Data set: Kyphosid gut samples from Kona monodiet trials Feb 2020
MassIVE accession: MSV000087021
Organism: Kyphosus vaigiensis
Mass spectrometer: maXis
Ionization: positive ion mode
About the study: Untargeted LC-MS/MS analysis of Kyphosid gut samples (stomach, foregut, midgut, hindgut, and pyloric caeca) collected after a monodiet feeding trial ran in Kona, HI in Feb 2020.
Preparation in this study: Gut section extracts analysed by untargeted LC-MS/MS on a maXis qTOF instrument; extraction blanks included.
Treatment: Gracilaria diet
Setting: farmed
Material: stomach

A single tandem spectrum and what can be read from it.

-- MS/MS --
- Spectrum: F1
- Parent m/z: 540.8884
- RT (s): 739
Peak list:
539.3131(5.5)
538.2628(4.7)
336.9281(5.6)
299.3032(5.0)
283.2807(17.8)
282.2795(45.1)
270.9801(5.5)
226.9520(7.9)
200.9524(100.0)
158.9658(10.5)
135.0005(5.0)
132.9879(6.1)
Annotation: Likely inorganic or metal-containing ion. This scan alone may not settle the call. Confidence 0.56.
